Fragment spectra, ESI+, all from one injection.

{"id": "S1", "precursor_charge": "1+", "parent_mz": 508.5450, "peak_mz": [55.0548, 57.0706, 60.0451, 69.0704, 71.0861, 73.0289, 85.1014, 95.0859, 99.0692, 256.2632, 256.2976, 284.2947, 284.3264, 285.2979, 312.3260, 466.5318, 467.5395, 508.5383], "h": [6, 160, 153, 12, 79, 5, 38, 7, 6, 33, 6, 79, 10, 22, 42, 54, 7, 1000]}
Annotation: Low-mass fragments fit 85.1014 C6H13+, 69.0704 C5H9+. No formula scored well. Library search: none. Retention 5.1 min.

{"id": "S2", "precursor_charge": "1+", "parent_mz": 522.5609, "peak_mz": [57.0705, 60.0451, 71.0861, 85.1016, 101.0486, 121.9261, 146.1075, 270.3165, 284.2964, 298.3103, 354.3316, 444.4520, 522.5624], "h": [420, 251, 247, 77, 42, 40, 43, 50, 51, 71, 44, 48, 1000], "ion": ["C4H9+", "C2H6NO+", "C5H11+", "C6H13+", "", "", "", "C18H40N+", "", "C19H40NO+", "", "", "precursor"]}
Annotation: Ion formula probably C35H72NO+. Retention 5.2 min.

{"id": "S3", "precursor_charge": "1+", "parent_mz": 1004.7332, "peak_mz": [81.0703, 83.0861, 95.0858, 105.0700, 107.0860, 109.1014, 111.1173, 131.0855, 133.1012, 135.1169, 147.1166, 149.1326, 173.1324, 174.1362, 175.1480, 177.1635, 185.1324, 189.1638, 255.2103, 257.2260, 259.2415, 260.2450], "h": [147, 83, 129, 78, 90, 88, 82, 278, 211, 332, 91, 77, 986, 77, 95, 337, 175, 208, 181, 413, 1000, 162], "ion": ["C6H9+", "C6H11+", "C7H11+", "C8H9+", "C8H11+", "C8H13+", "C8H15+", "C10H11+", "C10H13+", "C10H15+", "C11H15+", "C11H17+", "C13H17+", "", "C13H19+", "C13H21+", "C14H17+", "C14H21+", "C19H27+", "C19H29+", "C19H31+", ""]}
Annotation: Ion formula probably C65H98NO7+. Retention 5.3 min.

{"id": "S4", "precursor_charge": "1+", "parent_mz": 294.2271, "peak_mz": [55.0549, 57.0707, 58.0658, 59.0499, 67.0546, 69.0705, 81.0704, 87.0444, 90.9771, 91.0550, 95.0857, 101.0600, 109.1011, 110.0715, 115.1117, 115.9642, 134.0714, 147.0664, 158.9638, 173.0830, 214.1088, 253.1188], "h": [95, 317, 200, 1000, 169, 86, 206, 219, 853, 75, 185, 469, 76, 93, 95, 197, 85, 78, 362, 78, 83, 76], "ion": ["C4H7+", "C4H9+", "", "C3H7O+", "C5H7+", "C5H9+", "C6H9+", "C4H7O2+", "", "C7H7+", "C7H11+ (loss of C7H21NO5)", "C5H9O2+ (loss of C9H23NO3)", "C8H13+ (loss of C6H19NO5)", "", "C7H15O+ (loss of C7H17NO4)", "", "", "", "", "", "", ""]}
Annotation: Ion formula probably C14H32NO5+. Another ion of the same compound would help confirm this. Retention 5.3 min.

{"id": "S5", "precursor_charge": "1+", "parent_mz": 536.5766, "peak_mz": [57.0706, 60.0451, 67.0551, 71.0862, 87.0441, 92.0687, 100.9966, 282.2780, 299.0609, 312.3262, 384.2864, 488.3990, 536.5739], "h": [147, 142, 31, 41, 30, 24, 26, 38, 37, 45, 30, 29, 1000], "ion": ["C4H9+", "C2H6NO+", "C5H7+", "C5H11+", "", "", "", "", "", "C20H42NO+", "", "", "precursor"]}
Annotation: Ion formula probably C36H74NO+. Retention 5.3 min.

{"id": "S6", "precursor_charge": "1+", "parent_mz": 344.2276, "peak_mz": [55.0551, 56.0503, 57.0706, 58.0658, 60.0565, 69.0707, 70.0657, 80.9484, 82.9454, 83.0859, 87.0446, 89.0601, 90.9772, 95.0858, 107.9669, 133.0859, 177.1125, 229.0061, 286.0891, 327.2017, 329.1859, 342.3700], "h": [81, 87, 82, 90, 84, 87, 137, 419, 82, 102, 562, 1000, 607, 115, 273, 713, 122, 80, 89, 924, 124, 139], "ion": ["C4H7+", "", "C4H9+", "", "", "C5H9+", "", "", "", "C6H11+", "C4H7O2+", "C4H9O2+ from *CCOCCO", "", "C7H11+", "", "C6H13O3+ from *CCOCCOCCO", "C8H17O4+ from *CCOCCOCCOCCO", "", "", "C14H31O8+ (loss of NH3)", "", ""]}
Annotation: Likely heptaethylene glycol, OCCOCCOCCOCCOCCOCCOCCO (C14H30O8, [M+NH4]+). Retention 5.5 min.
Candidates for C14H30O8 [M+NH4]+, with the chance of each: heptaethylene glycol, OCCOCCOCCOCCOCCOCCOCCO (0.72); other (0.28)

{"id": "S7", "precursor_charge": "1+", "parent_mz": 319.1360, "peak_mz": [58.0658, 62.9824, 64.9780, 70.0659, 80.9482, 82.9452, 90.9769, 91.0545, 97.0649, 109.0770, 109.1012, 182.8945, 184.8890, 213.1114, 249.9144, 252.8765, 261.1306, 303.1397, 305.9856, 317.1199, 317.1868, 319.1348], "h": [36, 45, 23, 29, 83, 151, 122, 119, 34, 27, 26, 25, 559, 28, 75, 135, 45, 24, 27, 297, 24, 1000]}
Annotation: Low-mass fragments fit 97.0649 C6H9O+, 91.0545 C7H7+. Commonly read as 91.0545 (benzyl or tropylium), though other structures fit. No formula scored well. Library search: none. Retention 5.5 min.

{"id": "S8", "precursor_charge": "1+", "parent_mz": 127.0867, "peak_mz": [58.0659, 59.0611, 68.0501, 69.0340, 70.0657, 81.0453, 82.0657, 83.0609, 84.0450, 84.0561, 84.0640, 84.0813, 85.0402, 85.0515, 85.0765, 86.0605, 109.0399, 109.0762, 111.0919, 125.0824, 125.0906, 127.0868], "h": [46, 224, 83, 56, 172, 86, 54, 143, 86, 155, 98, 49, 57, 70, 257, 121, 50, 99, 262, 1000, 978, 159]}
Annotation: The ion is C6H11N2O+. Retention 5.6 min.

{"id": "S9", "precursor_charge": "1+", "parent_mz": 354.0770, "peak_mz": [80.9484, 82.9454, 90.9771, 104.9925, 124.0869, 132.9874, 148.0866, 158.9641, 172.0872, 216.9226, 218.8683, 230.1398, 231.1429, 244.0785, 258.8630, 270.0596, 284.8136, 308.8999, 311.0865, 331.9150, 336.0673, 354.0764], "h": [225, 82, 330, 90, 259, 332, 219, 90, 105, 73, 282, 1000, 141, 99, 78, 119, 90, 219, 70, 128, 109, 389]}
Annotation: Losses from the precursor: H2O to 336.0673. Low-mass fragments fit 172.0872 C10H10N3+, 148.0866 C8H10N3+, 124.0869 C6H10N3+. No formula scored well. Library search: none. Retention 5.6 min.

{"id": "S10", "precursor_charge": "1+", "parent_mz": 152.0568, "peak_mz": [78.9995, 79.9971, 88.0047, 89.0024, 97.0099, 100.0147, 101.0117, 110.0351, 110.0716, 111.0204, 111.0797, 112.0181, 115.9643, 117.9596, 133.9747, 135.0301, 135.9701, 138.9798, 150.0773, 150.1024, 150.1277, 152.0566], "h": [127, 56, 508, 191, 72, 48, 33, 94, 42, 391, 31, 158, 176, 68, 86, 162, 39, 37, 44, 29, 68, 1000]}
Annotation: Ion formula probably C5H6N5O+. Retention 5.6 min.

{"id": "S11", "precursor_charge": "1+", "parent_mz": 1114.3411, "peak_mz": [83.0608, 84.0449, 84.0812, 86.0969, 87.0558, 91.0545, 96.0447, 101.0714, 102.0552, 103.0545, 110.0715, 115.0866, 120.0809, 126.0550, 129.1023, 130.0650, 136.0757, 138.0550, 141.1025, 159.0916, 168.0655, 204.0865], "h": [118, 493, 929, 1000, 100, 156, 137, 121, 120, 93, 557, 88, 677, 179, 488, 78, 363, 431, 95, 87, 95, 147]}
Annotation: Low-mass fragments fit 168.0655 C8H10NO3+, 159.0916 C10H11N2+, 141.1025 C7H13N2O+, 138.0550 C7H8NO2+, 136.0757 C8H10NO+, 130.0650 C9H8N+, 129.1023 C6H13N2O+, 126.0550 C6H8NO2+, 120.0809 C8H10N+, 115.0866 C5H11N2O+, 110.0715 C5H8N3+, 103.0545 C8H7+, 102.0552 C4H8NO2+, 101.0714 C4H9N2O+, 96.0447 C5H6NO+, 91.0545 C7H7+, 87.0558 C3H7N2O+, 86.0969 C5H12N+, 84.0812 C5H10N+, 84.0449 C4H6NO+, 83.0608 C4H7N2+. Commonly read as 136.0757 (tyrosine immonium), 120.0809 (phenylalanine immonium), 110.0715 (histidine immonium), though other structures fit. No formula scored well. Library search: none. Retention 5.8 min.

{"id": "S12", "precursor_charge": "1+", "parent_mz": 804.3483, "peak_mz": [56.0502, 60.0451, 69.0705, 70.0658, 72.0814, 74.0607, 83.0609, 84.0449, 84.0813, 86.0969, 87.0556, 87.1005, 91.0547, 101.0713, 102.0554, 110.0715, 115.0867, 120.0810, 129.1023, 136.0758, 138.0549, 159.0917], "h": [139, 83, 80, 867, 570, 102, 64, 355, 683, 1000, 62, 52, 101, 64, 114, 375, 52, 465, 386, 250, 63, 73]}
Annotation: Low-mass fragments fit 159.0917 C10H11N2+, 138.0549 C7H8NO2+, 136.0758 C8H10NO+, 129.1023 C6H13N2O+, 120.0810 C8H10N+, 115.0867 C5H11N2O+, 110.0715 C5H8N3+, 102.0554 C4H8NO2+, 101.0713 C4H9N2O+, 91.0547 C7H7+, 87.0556 C3H7N2O+, 86.0969 C5H12N+, 84.0813 C5H10N+, 84.0449 C4H6NO+. Commonly read as 136.0758 (tyrosine immonium), 120.0810 (phenylalanine immonium), 110.0715 (histidine immonium), though other structures fit. No formula scored well. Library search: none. Retention 5.8 min.

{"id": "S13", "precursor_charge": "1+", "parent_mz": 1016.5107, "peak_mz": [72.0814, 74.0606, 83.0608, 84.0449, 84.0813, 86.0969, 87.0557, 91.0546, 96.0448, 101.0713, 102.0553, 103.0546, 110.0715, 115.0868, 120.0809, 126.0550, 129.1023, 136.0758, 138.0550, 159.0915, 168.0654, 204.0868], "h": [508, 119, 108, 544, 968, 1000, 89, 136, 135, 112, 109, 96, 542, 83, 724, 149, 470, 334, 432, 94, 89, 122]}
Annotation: Low-mass fragments fit 168.0654 C8H10NO3+, 159.0915 C10H11N2+, 138.0550 C7H8NO2+, 136.0758 C8H10NO+, 129.1023 C6H13N2O+, 126.0550 C6H8NO2+, 120.0809 C8H10N+, 115.0868 C5H11N2O+, 110.0715 C5H8N3+, 103.0546 C8H7+, 102.0553 C4H8NO2+, 101.0713 C4H9N2O+, 96.0448 C5H6NO+, 91.0546 C7H7+, 87.0557 C3H7N2O+, 86.0969 C5H12N+, 84.0813 C5H10N+, 84.0449 C4H6NO+, 83.0608 C4H7N2+. Commonly read as 136.0758 (tyrosine immonium), 120.0809 (phenylalanine immonium), 110.0715 (histidine immonium), though other structures fit. No formula scored well. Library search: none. Retention 5.8 min.

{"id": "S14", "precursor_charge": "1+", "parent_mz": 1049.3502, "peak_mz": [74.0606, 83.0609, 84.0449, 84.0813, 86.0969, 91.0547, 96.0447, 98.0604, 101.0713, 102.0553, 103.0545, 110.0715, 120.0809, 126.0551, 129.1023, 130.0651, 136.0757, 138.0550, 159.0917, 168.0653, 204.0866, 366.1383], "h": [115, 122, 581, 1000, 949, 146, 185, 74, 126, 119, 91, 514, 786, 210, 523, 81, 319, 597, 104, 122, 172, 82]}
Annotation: Low-mass fragments fit 168.0653 C8H10NO3+, 159.0917 C10H11N2+, 138.0550 C7H8NO2+, 136.0757 C8H10NO+, 130.0651 C9H8N+, 129.1023 C6H13N2O+, 126.0551 C6H8NO2+, 120.0809 C8H10N+, 110.0715 C5H8N3+, 103.0545 C8H7+, 102.0553 C4H8NO2+, 101.0713 C4H9N2O+, 98.0604 C5H8NO+, 96.0447 C5H6NO+, 91.0547 C7H7+, 86.0969 C5H12N+, 84.0813 C5H10N+, 84.0449 C4H6NO+, 83.0609 C4H7N2+. Commonly read as 136.0757 (tyrosine immonium), 120.0809 (phenylalanine immonium), 110.0715 (histidine immonium), though other structures fit. No formula scored well. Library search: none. Retention 5.8 min.

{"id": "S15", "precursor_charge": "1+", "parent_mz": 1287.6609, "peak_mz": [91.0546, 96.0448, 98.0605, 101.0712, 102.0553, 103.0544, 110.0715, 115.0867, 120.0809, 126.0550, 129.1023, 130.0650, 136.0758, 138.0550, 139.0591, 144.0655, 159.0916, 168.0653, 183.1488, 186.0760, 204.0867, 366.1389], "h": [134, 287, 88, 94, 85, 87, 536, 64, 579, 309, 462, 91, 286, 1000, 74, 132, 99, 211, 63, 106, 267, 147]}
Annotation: Low-mass fragments fit 168.0653 C8H10NO3+, 159.0916 C10H11N2+, 144.0655 C6H10NO3+, 138.0550 C7H8NO2+, 136.0758 C8H10NO+, 130.0650 C9H8N+, 129.1023 C6H13N2O+, 126.0550 C6H8NO2+, 120.0809 C8H10N+, 115.0867 C5H11N2O+, 110.0715 C5H8N3+, 103.0544 C8H7+, 102.0553 C4H8NO2+, 101.0712 C4H9N2O+, 98.0605 C5H8NO+, 96.0448 C5H6NO+, 91.0546 C7H7+. Commonly read as 136.0758 (tyrosine immonium), 120.0809 (phenylalanine immonium), 110.0715 (histidine immonium), though other structures fit. No formula scored well. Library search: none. Retention 5.8 min.

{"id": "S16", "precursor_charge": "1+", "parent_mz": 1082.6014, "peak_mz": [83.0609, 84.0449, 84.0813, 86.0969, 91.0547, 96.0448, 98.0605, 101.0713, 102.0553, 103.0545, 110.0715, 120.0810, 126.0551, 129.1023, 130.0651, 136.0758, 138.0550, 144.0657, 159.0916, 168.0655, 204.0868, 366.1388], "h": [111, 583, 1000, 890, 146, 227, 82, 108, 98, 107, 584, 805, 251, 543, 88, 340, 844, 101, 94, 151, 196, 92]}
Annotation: Low-mass fragments fit 168.0655 C8H10NO3+, 159.0916 C10H11N2+, 144.0657 C6H10NO3+, 138.0550 C7H8NO2+, 136.0758 C8H10NO+, 130.0651 C9H8N+, 129.1023 C6H13N2O+, 126.0551 C6H8NO2+, 120.0810 C8H10N+, 110.0715 C5H8N3+, 103.0545 C8H7+, 102.0553 C4H8NO2+, 101.0713 C4H9N2O+, 98.0605 C5H8NO+, 96.0448 C5H6NO+, 91.0547 C7H7+, 86.0969 C5H12N+, 84.0813 C5H10N+, 84.0449 C4H6NO+, 83.0609 C4H7N2+. Commonly read as 136.0758 (tyrosine immonium), 120.0810 (phenylalanine immonium), 110.0715 (histidine immonium), though other structures fit. No formula scored well. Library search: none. Retention 5.8 min.

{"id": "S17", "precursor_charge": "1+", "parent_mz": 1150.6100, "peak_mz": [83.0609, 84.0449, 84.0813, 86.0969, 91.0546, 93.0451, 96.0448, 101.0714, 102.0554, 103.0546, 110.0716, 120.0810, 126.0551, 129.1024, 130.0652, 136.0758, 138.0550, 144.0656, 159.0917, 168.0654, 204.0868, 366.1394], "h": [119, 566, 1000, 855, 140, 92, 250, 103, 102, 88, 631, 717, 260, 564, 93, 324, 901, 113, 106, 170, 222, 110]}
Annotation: Low-mass fragments fit 168.0654 C8H10NO3+, 159.0917 C10H11N2+, 144.0656 C6H10NO3+, 138.0550 C7H8NO2+, 136.0758 C8H10NO+, 130.0652 C9H8N+, 129.1024 C6H13N2O+, 126.0551 C6H8NO2+, 120.0810 C8H10N+, 110.0716 C5H8N3+, 103.0546 C8H7+, 102.0554 C4H8NO2+, 101.0714 C4H9N2O+, 96.0448 C5H6NO+, 93.0451 C5H5N2+, 91.0546 C7H7+, 86.0969 C5H12N+, 84.0813 C5H10N+, 84.0449 C4H6NO+, 83.0609 C4H7N2+. Commonly read as 136.0758 (tyrosine immonium), 120.0810 (phenylalanine immonium), 110.0716 (histidine immonium), though other structures fit. No formula scored well. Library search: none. Retention 5.9 min.

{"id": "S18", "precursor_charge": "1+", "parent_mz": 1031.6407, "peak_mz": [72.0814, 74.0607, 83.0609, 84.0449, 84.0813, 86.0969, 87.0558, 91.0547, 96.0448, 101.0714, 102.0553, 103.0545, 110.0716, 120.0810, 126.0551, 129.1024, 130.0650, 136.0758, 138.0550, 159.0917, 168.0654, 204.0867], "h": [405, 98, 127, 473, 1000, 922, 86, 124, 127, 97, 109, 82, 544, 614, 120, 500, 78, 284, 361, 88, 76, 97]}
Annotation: Low-mass fragments fit 168.0654 C8H10NO3+, 159.0917 C10H11N2+, 138.0550 C7H8NO2+, 136.0758 C8H10NO+, 130.0650 C9H8N+, 129.1024 C6H13N2O+, 126.0551 C6H8NO2+, 120.0810 C8H10N+, 110.0716 C5H8N3+, 103.0545 C8H7+, 102.0553 C4H8NO2+, 101.0714 C4H9N2O+, 96.0448 C5H6NO+, 91.0547 C7H7+, 87.0558 C3H7N2O+, 86.0969 C5H12N+, 84.0813 C5H10N+, 84.0449 C4H6NO+, 83.0609 C4H7N2+. Commonly read as 136.0758 (tyrosine immonium), 120.0810 (phenylalanine immonium), 110.0716 (histidine immonium), though other structures fit. No formula scored well. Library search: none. Retention 5.9 min.

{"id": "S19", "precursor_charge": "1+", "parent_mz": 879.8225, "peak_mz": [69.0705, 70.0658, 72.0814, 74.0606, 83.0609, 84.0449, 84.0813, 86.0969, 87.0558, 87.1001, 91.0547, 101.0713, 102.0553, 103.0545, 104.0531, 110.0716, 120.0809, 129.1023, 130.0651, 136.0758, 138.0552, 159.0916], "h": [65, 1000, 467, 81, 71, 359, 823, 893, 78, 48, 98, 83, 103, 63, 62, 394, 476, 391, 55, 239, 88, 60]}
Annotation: Low-mass fragments fit 159.0916 C10H11N2+, 138.0552 C7H8NO2+, 136.0758 C8H10NO+, 130.0651 C9H8N+, 129.1023 C6H13N2O+, 120.0809 C8H10N+, 110.0716 C5H8N3+, 103.0545 C8H7+, 102.0553 C4H8NO2+, 101.0713 C4H9N2O+, 91.0547 C7H7+, 87.0558 C3H7N2O+, 86.0969 C5H12N+, 84.0813 C5H10N+, 84.0449 C4H6NO+, 83.0609 C4H7N2+. Commonly read as 136.0758 (tyrosine immonium), 120.0809 (phenylalanine immonium), 110.0716 (histidine immonium), though other structures fit. No formula scored well. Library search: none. Retention 5.9 min.

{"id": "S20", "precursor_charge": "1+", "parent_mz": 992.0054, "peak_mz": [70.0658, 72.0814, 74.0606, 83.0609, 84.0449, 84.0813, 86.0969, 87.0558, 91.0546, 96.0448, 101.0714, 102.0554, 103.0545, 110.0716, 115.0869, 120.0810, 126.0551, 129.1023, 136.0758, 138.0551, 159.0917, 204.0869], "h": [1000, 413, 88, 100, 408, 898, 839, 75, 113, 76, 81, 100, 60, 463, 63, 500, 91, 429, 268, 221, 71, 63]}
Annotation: Low-mass fragments fit 159.0917 C10H11N2+, 138.0551 C7H8NO2+, 136.0758 C8H10NO+, 129.1023 C6H13N2O+, 126.0551 C6H8NO2+, 120.0810 C8H10N+, 115.0869 C5H11N2O+, 110.0716 C5H8N3+, 103.0545 C8H7+, 102.0554 C4H8NO2+, 101.0714 C4H9N2O+, 96.0448 C5H6NO+, 91.0546 C7H7+, 87.0558 C3H7N2O+, 86.0969 C5H12N+, 84.0813 C5H10N+, 84.0449 C4H6NO+, 83.0609 C4H7N2+. Commonly read as 136.0758 (tyrosine immonium), 120.0810 (phenylalanine immonium), 110.0716 (histidine immonium), though other structures fit. No formula scored well. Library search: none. Retention 5.9 min.

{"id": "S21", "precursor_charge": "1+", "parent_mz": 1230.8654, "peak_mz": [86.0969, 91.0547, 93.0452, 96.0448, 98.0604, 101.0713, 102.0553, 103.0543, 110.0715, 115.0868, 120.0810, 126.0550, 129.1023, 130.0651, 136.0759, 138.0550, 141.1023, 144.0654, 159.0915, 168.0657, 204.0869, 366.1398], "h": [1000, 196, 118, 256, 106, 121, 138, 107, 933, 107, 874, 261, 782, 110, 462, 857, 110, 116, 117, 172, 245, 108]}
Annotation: Low-mass fragments fit 168.0657 C8H10NO3+, 159.0915 C10H11N2+, 144.0654 C6H10NO3+, 141.1023 C7H13N2O+, 138.0550 C7H8NO2+, 136.0759 C8H10NO+, 130.0651 C9H8N+, 129.1023 C6H13N2O+, 126.0550 C6H8NO2+, 120.0810 C8H10N+, 115.0868 C5H11N2O+, 110.0715 C5H8N3+, 103.0543 C8H7+, 102.0553 C4H8NO2+, 101.0713 C4H9N2O+, 98.0604 C5H8NO+, 96.0448 C5H6NO+, 93.0452 C5H5N2+, 91.0547 C7H7+, 86.0969 C5H12N+. Commonly read as 136.0759 (tyrosine immonium), 120.0810 (phenylalanine immonium), 110.0715 (histidine immonium), though other structures fit. No formula scored well. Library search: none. Retention 5.9 min.

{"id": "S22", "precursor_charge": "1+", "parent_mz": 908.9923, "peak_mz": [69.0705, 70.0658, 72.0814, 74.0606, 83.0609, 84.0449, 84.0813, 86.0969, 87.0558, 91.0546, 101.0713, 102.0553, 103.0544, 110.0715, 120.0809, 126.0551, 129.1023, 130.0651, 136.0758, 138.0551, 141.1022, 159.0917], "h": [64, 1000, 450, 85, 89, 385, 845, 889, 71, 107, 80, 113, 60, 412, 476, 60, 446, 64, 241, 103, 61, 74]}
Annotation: Low-mass fragments fit 159.0917 C10H11N2+, 141.1022 C7H13N2O+, 138.0551 C7H8NO2+, 136.0758 C8H10NO+, 130.0651 C9H8N+, 129.1023 C6H13N2O+, 126.0551 C6H8NO2+, 120.0809 C8H10N+, 110.0715 C5H8N3+, 103.0544 C8H7+, 102.0553 C4H8NO2+, 101.0713 C4H9N2O+, 91.0546 C7H7+, 87.0558 C3H7N2O+, 86.0969 C5H12N+, 84.0813 C5H10N+, 84.0449 C4H6NO+, 83.0609 C4H7N2+. Commonly read as 136.0758 (tyrosine immonium), 120.0809 (phenylalanine immonium), 110.0715 (histidine immonium), though other structures fit. No formula scored well. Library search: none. Retention 6.0 min.

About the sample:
Sample origin: Mus musculus
Mass spectrometer: Q Exactive
Preparation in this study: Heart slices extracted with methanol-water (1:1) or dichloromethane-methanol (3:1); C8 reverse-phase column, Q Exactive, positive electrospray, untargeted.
Run details: method: C8 column, positive mode, Q Exactive; run type: standard
Dataset: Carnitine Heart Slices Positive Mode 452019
